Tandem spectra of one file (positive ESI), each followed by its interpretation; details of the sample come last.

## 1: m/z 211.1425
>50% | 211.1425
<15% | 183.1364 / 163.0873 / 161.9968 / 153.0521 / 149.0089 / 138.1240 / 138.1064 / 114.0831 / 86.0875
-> Composition C11H19N2O2+; not identified further. This scan alone may not settle the call. Retention 5.8 min.

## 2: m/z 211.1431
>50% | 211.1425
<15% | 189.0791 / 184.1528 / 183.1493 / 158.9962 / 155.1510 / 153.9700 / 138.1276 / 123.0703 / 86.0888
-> Best ion formula, uncertain: C11H19N2O2+. This scan alone may not settle the call. Retention 5.8 min.

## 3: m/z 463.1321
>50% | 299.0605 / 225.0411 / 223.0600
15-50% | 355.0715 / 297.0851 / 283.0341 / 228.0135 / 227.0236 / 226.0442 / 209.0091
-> Best ion formula, uncertain: C23H22F3N2O3S+. This scan alone may not settle the call. (p = 0.82). Retention 5.9 min.
Peak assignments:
299.0605 C16H9F2N2O2+
223.0600 C9H13F2O2S+

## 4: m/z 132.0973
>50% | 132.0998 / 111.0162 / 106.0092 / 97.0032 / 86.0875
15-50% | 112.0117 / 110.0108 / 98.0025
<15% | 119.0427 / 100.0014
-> No confident formula. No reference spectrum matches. Retention 6.2 min.

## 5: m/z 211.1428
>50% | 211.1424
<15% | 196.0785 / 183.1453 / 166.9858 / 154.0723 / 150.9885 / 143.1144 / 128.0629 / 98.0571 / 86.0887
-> Composition C11H19N2O2+; not identified further. This scan alone may not settle the call. Retention 5.9 min.

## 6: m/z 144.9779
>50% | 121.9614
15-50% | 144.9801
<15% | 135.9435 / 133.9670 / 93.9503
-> Likely inorganic or metal-containing ion. This scan alone may not settle the call. (p = 0.76). Retention 7.5 min.

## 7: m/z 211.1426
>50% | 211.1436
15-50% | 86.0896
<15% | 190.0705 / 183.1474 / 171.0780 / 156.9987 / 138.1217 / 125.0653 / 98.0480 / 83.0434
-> Composition C11H19N2O2+; not identified further. This scan alone may not settle the call. Retention 5.9 min.

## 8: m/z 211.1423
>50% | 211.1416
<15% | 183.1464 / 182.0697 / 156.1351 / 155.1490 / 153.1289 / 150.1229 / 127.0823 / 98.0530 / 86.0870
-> Losses from the precursor: CO to 183.1464. No confident formula. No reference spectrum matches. Retention 5.9 min.

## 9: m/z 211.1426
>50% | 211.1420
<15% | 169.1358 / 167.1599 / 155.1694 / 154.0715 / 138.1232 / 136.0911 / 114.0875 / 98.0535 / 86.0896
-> Composition C11H19N2O2+; not identified further. This scan alone may not settle the call. Retention 6.0 min.

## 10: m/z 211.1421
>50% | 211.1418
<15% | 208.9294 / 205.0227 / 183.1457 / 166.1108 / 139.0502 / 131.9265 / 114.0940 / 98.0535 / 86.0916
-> Losses from the precursor: CO to 183.1457. No confident formula. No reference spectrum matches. Retention 5.9 min.

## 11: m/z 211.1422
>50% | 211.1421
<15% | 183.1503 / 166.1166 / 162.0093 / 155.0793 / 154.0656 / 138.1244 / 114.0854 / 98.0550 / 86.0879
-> Best ion formula, uncertain: C11H19N2O2+. This scan alone may not settle the call. Retention 5.4 min.

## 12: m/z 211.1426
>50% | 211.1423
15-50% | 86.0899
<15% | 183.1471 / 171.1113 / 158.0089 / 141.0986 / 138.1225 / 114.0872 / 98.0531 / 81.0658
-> Composition C11H19N2O2+; not identified further. This scan alone may not settle the call. Retention 5.6 min.

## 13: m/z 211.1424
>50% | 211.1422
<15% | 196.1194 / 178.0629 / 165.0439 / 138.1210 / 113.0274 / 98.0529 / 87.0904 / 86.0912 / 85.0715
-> Composition C11H19N2O2+; not identified further. This scan alone may not settle the call. Retention 5.4 min.

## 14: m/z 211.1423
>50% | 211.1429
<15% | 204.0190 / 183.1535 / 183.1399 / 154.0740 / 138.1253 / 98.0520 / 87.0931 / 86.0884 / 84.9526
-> Best ion formula, uncertain: C11H19N2O2+. This scan alone may not settle the call. Retention 5.9 min.

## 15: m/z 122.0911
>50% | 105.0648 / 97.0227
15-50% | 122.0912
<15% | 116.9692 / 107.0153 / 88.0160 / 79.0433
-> Losses from the precursor: NH3 to 105.0648. No confident formula. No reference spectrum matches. Retention 5.3 min.

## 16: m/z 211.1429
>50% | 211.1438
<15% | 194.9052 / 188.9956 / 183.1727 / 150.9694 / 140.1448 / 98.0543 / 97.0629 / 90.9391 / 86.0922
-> Composition C11H19N2O2+; not identified further. This scan alone may not settle the call. Retention 6.0 min.

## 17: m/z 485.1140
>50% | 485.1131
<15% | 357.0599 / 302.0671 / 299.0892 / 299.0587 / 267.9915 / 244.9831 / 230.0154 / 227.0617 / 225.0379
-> Best ion formula, uncertain: C23H21F3N2NaO3S+. Another ion of the same compound would help confirm this. (p = 0.70). Retention 5.9 min.

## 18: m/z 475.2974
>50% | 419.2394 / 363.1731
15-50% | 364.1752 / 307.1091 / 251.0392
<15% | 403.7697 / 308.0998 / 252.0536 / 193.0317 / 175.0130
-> Best ion formula, uncertain: C28H44O4P+. Much of the strong signal is not assigned to this ion. Retention 6.6 min.

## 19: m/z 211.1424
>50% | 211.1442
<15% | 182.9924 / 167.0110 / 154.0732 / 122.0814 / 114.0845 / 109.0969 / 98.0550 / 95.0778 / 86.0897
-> Best ion formula, uncertain: C11H19N2O2+. This scan alone may not settle the call. Retention 5.8 min.

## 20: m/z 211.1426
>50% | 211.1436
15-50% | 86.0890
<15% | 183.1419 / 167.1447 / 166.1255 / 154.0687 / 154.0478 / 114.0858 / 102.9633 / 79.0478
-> Composition C11H19N2O2+; not identified further. This scan alone may not settle the call. Retention 5.3 min.

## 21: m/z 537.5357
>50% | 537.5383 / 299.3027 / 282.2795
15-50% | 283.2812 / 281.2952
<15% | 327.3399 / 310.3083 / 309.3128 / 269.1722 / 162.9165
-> [M+H]+ of C34H68N2O2; a weak lead is N-[2-(hexadecanoylamino)ethyl]hexadecanamide, CCCCCCCCCCCCCCCC(=O)NCCNC(=O)CCCCCCCCCCCCCCC or something close to it. Class: Fatty Acyls. This scan alone may not settle the call. (p = 0.63). Retention 7.4 min.
Possible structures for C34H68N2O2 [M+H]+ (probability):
N-[2-(hexadecanoylamino)ethyl]hexadecanamide, CCCCCCCCCCCCCCCC(=O)NCCNC(=O)CCCCCCCCCCCCCCC, p=63%
not listed, p=37%
Peak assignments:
537.5383 C34H69N2O2+ (precursor)
310.3083 C20H40NO+
309.3128 C21H41O+
299.3027 C18H39N2O+
282.2795 C18H36NO+
281.2952 C18H37N2+

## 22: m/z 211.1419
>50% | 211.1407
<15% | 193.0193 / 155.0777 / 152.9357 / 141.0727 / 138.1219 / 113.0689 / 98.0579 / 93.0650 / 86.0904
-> No confident formula. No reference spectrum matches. Retention 5.3 min.

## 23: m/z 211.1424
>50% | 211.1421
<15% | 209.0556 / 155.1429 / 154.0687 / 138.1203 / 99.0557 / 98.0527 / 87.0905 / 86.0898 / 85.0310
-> Composition C11H19N2O2+; not identified further. This scan alone may not settle the call. Retention 5.5 min.

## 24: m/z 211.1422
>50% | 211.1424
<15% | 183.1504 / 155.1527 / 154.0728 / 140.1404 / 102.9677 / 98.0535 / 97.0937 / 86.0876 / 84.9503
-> Composition C11H19N2O2+; not identified further. This scan alone may not settle the call. Retention 5.5 min.

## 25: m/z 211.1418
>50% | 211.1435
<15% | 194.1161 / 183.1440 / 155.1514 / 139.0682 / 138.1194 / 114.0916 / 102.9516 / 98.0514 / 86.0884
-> No confident formula. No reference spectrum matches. Retention 5.9 min.

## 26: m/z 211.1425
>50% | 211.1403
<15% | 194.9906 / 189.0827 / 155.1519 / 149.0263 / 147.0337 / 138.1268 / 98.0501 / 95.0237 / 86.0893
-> No confident formula. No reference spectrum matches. Retention 5.7 min.

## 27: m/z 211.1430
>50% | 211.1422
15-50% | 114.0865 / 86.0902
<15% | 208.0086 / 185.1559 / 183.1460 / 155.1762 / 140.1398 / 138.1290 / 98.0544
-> Best ion formula, uncertain: C11H19N2O2+. Retention 5.6 min.

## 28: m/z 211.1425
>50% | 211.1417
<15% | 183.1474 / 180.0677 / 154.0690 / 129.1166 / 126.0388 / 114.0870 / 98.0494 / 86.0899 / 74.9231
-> Composition C11H19N2O2+; not identified further. This scan alone may not settle the call. Retention 5.5 min.

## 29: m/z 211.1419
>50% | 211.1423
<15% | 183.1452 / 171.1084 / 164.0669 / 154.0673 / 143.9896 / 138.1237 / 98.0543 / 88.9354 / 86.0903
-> No confident formula. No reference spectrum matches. Retention 5.7 min.

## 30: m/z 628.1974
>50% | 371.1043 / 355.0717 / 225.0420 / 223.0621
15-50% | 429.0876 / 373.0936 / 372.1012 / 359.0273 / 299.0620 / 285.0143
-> Likely siloxane background ion. This scan alone may not settle the call. (p = 0.93). Retention 7.4 min.

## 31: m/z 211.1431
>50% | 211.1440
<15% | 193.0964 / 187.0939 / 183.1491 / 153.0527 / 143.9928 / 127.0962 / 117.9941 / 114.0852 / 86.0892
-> Composition C11H19N2O2+; not identified further. This scan alone may not settle the call. Retention 5.6 min.

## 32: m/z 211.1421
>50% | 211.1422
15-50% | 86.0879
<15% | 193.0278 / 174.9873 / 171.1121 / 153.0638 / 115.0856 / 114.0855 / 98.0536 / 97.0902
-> Composition C11H19N2O2+; not identified further. This scan alone may not settle the call. Retention 6.1 min.

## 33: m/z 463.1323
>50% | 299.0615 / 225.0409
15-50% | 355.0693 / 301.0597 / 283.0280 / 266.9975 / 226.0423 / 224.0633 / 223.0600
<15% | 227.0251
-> Best ion formula, uncertain: C23H22F3N2O3S+. This scan alone may not settle the call. (p = 0.83). Retention 5.9 min.
Peak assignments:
223.0600 C9H13F2O2S+

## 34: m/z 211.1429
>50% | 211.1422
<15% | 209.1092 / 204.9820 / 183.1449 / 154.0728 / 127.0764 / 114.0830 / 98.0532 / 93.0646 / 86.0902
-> Composition C11H19N2O2+; not identified further. This scan alone may not settle the call. Retention 5.3 min.

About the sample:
Acquired on: maXis
Run type: blank
Method: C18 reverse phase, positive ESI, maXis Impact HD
Title: HMP cultures full set
